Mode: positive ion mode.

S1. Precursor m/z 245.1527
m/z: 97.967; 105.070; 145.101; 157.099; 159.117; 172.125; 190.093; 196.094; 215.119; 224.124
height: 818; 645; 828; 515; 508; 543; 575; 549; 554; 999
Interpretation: Best ion formula, uncertain: C16H21O2+. Much of the strong signal is not assigned to this ion. It comes off at 7.3 min.

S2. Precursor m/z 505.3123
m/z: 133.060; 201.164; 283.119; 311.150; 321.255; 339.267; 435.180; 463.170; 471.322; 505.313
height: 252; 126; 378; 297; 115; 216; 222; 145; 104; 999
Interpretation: Ion formula C27H46NaO7+; adduct and structure open. Another ion of the same compound would help confirm this. It comes off at 6.8 min.

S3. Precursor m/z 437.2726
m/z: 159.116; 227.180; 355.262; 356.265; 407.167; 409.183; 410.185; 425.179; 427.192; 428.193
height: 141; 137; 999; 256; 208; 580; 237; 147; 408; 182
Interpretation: Low-mass fragments fit 159.116 C12H15+. It comes off at 7.2 min.

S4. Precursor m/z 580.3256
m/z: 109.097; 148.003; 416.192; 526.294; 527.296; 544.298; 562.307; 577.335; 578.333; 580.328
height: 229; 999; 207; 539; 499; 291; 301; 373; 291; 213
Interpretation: Likely formula C29H51NO7S ([M+Na]+, ion C29H51NNaO7S+). Likely class: Steroids and steroid derivatives. This scan alone may not settle the call. It comes off at 7.0 min.
Ranked candidates for C29H51NO7S [M+Na]+: CC(CCCC(C)C1CCC2C3C(O)CC4CC(O)CCC4(C)C3CC(O)C12C)C(=O)NCCS(=O)(=O)O (0.05) | CC(CCCC(C)C1CCC2C3C(O)CC4CC(O)CC(O)C4(C)C3CCC12C)C(=O)NCCS(=O)(=O)O (0.05) | COC1CC2CCC(C(O)CC3CC(O)CCC32C)C2CCC(C(C)CCC(=O)NCCS(=O)(=O)O)C12C (0.03) | not listed (0.87)

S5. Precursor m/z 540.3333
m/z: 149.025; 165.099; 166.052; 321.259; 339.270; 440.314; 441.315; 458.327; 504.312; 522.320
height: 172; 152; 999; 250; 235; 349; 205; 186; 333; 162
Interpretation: Likely formula C29H49NO6S ([M+H]+, ion C29H50NO6S+). Likely class: Steroids and steroid derivatives. It comes off at 6.8 min.
Ranked candidates for C29H49NO6S [M+H]+: CC(CCC(=O)NC(CCS(C)=O)C(=O)O)C1CCC2C3C(O)CC4CC(O)CCC4(C)C3CCC12C (in silico) (0.08) | CC(CCC(=O)NC(CCS(C)=O)C(=O)O)C1CCC2C3CC(O)C4CC(O)CCC4(C)C3CCC12C (in silico) (0.05) | not listed (0.87)
Peak formulas, by exact mass: 166.052 = C5H12NO3S+ | 321.259 = C21H37S+ | 339.270 = C21H39OS+ | 440.314 = C28H42NO3+ | 504.312 = C29H46NO4S+

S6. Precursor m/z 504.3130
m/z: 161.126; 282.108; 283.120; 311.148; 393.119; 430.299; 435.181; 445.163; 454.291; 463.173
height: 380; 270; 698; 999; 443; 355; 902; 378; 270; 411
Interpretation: Ion formula C29H46NO4S+; adduct and structure open. Possibly formed in the source. Much of the strong signal is not assigned to this ion. It comes off at 6.9 min.

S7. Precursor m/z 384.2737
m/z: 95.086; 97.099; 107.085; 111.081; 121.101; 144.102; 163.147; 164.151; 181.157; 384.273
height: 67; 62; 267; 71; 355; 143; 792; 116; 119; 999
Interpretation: Likely formula C21H37NO5 ([M+H]+, ion C21H38NO5+). It comes off at 6.8 min.
Peak formulas, by exact mass: 95.086 = C7H11+ | 107.085 = C8H11+ | 111.081 = C7H11O+ | 121.101 = C9H13+ | 144.102 = C7H14NO2+ | 163.147 = C12H19+ | 181.157 = C12H21O+ | 384.273 = C21H38NO5+ (precursor)

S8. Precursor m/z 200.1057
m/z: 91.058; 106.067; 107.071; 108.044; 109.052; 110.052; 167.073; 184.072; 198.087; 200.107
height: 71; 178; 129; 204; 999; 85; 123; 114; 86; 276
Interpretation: Likely formula C13H13NO ([M+H]+, ion C13H14NO+). Likely class: Benzene and substituted derivatives. It comes off at 6.9 min.
Ranked candidates for C13H13NO [M+H]+: p-(p-Toluidino)phenol, Cc1ccc(Nc2ccc(O)cc2)cc1 (0.16) | 3-(4-methylanilino)phenol, Cc1ccc(Nc2cccc(O)c2)cc1 (0.04) | not listed (0.80)
Peak formulas, by exact mass: 108.044 = C6H6NO+ | 109.052 = C6H7NO+• | 167.073 = C12H9N+• | 200.107 = C13H14NO+ (precursor)

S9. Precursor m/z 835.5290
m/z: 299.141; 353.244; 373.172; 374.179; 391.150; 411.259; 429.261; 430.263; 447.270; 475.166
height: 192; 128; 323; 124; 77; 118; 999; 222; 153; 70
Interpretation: Best ion formula, uncertain: C48H76NaO10+. It comes off at 7.0 min.
Peak formulas, by exact mass: 353.244 = C22H34NaO2+ | 411.259 = C19H39O9+

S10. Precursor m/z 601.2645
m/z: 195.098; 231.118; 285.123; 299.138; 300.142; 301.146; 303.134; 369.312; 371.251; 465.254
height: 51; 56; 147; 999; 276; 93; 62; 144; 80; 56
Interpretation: Best ion formula, uncertain: C33H37N4O7+. It comes off at 7.0 min.
Peak formulas, by exact mass: 195.098 = C6H15N2O5+ | 285.123 = C16H17N2O3+ | 299.138 = C17H19N2O3+ | 303.134 = C16H19N2O4+ | 465.254 = C31H33N2O2+

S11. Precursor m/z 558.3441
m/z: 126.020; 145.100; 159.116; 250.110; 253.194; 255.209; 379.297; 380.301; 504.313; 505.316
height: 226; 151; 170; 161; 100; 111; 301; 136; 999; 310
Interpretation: Tentatively CC(CCCC(C)C1CCC2C3C(O)CC4CC(O)CCC4(C)C3CC(O)C12C)C(=O)NCCS(=O)(=O)O or a related isomer (C29H51NO7S, [M+H]+). Likely class: Steroids and steroid derivatives. It comes off at 6.8 min.
Ranked candidates for C29H51NO7S [M+H]+: CC(CCCC(C)C1CCC2C3C(O)CC4CC(O)CCC4(C)C3CC(O)C12C)C(=O)NCCS(=O)(=O)O (0.44) | not listed (0.56)
Peak formulas, by exact mass: 145.100 = C11H13+ | 159.116 = C12H15+ | 250.110 = C10H20NO4S+ | 253.194 = C19H25+ | 255.209 = C19H27+ | 379.297 = C27H39O+ | 504.313 = C29H46NO4S+

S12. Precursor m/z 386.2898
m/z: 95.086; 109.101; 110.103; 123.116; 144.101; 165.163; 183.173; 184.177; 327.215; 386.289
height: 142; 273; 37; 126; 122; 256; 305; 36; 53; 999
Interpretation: Likely formula C21H39NO5 ([M+H]+, ion C21H40NO5+). It comes off at 7.2 min.
Peak formulas, by exact mass: 95.086 = C7H11+ | 109.101 = C8H13+ | 123.116 = C9H15+ | 144.101 = C7H14NO2+ | 165.163 = C12H21+ | 183.173 = C12H23O+ | 327.215 = C18H31O5+ | 386.289 = C21H40NO5+ (precursor)

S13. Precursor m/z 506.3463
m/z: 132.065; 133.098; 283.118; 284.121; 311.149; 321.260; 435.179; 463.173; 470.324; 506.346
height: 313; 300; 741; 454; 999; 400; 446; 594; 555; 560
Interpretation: Best ion formula, uncertain: C29H48NO6+. It comes off at 7.0 min.

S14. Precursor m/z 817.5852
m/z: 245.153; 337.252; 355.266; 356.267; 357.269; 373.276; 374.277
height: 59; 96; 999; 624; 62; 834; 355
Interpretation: Ion formula C48H81O10+; adduct and structure open. This scan alone may not settle the call. It comes off at 7.1 min.

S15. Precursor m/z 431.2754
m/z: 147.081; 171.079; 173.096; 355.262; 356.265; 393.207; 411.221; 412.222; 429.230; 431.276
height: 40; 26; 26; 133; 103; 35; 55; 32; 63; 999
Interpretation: Best ion formula, uncertain: C24H40NaO5+. It comes off at 7.1 min.
Peak formulas, by exact mass: 147.081 = C10H11O+ | 171.079 = C12H11O+ | 173.096 = C12H13O+ | 431.276 = C24H40NaO5+ (precursor)

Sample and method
Organisms in the study include: Homo sapiens, Rattus norvegicus
Mass spectrometer: maXis
Preparation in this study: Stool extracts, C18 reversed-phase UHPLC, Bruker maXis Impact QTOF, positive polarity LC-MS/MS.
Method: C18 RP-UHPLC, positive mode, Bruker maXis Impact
Material: stool
Project: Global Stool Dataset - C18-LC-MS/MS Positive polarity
Keywords: Stool
